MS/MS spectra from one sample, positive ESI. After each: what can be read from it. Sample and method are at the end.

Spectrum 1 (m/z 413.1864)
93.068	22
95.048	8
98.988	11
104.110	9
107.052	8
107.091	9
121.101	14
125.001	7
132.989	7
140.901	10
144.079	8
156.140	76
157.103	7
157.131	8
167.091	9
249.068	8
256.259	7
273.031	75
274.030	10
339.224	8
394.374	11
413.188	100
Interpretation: Composition C22H31NaO4P+; not identified further. Another ion of the same compound would help confirm this. Elutes at 4.1 min.

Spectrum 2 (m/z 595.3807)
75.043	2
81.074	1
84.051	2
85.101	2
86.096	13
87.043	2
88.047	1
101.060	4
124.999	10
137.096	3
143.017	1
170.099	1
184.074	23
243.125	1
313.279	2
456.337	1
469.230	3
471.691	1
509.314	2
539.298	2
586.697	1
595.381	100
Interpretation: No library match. No formula scored well. Low-mass fragments fit 87.043 C4H7O2+, 86.096 C5H12N+, 85.101 C6H13+, 75.043 C3H7O2+. Elutes at 4.1 min.

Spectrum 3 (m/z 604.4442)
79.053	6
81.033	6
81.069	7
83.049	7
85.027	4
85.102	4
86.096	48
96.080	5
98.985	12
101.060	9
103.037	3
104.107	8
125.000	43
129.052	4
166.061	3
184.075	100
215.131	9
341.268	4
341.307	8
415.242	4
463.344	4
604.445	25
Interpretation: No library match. No formula scored well. Low-mass fragments fit 104.107 C5H14NO+, 86.096 C5H12N+. Elutes at 3.9 min.

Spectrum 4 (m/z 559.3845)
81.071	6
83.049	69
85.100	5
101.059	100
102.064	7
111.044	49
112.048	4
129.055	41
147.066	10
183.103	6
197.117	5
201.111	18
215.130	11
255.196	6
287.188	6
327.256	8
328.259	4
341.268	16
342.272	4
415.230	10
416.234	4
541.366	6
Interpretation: Ion C30H55O9+, likely [M+H]+ of C30H54O9; structure open. Elutes at 3.9 min.
Annotated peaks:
  415.230 = C21H35O8+
  341.268 = C20H37O4+
  327.256 = C19H35O4+
  287.188 = C15H27O5+
  255.196 = C15H27O3+
  215.130 = C11H19O4+
  201.111 = C10H17O4+
  197.117 = C11H17O3+
  183.103 = C10H15O3+
  147.066 = C6H11O4+
  129.055 = C6H9O3+
  111.044 = C6H7O2+
  101.059 = C5H9O2+
  85.100 = C6H13+
  83.049 = C5H7O+
  81.071 = C6H9+

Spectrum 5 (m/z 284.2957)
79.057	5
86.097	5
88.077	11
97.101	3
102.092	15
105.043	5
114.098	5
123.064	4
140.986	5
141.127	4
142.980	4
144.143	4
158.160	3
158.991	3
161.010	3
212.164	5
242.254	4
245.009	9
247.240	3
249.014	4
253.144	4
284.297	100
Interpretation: Best ion formula, uncertain: C18H38NO+. Elutes at 4.1 min.

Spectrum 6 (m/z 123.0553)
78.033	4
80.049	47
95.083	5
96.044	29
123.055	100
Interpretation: Likely Nicotinamide, NC(=O)c1cccnc1 (C6H6N2O, [M+H]+). Elutes at 3.9 min.
Chance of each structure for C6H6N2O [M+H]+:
  Nicotinamide, NC(=O)c1cccnc1, p=89%
  something else, p=11%
Annotated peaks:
  123.055 = precursor
  96.044 = C5H6NO+ (loss of HCN)
  80.049 = C5H6N+ (loss of HNCO)
  78.033 = C5H4N+ (loss of CH3NO)

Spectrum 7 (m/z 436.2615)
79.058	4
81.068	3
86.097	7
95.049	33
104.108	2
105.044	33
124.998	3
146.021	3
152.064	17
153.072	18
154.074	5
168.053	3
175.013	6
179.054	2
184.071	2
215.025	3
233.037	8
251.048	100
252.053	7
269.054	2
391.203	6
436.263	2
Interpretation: Ion C24H39NO4P+, likely [M+NH4]+ of C24H35O4P; structure open. Class: Organic phosphoric acids and derivatives. Elutes at 4.1 min.
Chance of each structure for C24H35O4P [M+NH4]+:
  dodecyl diphenyl phosphate, CCCCCCCCCCCCOP(=O)(Oc1ccccc1)Oc1ccccc1, p=44%
  10-methylundecyl diphenyl phosphate, CC(C)CCCCCCCCCOP(=O)(Oc1ccccc1)Oc1ccccc1, p=5%
  something else, p=51%
Annotated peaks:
  436.263 = precursor
  391.203 = C22H32O4P+ (loss of C2H7N)
  251.048 = C12H12O4P+
  153.072 = C12H9+
  95.049 = C6H7O+

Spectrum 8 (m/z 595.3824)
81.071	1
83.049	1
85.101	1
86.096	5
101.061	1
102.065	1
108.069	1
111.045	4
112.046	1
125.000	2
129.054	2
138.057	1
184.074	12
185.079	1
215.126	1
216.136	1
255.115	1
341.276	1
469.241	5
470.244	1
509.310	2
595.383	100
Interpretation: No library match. No formula scored well. Low-mass fragments fit 102.065 C3H8N3O+, 86.096 C5H12N+, 85.101 C6H13+, 81.071 C6H9+. Elutes at 4.1 min.

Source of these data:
Source: Mus musculus
MS platform: maXis
Health: uninfected control
Material: heart tissue
Project: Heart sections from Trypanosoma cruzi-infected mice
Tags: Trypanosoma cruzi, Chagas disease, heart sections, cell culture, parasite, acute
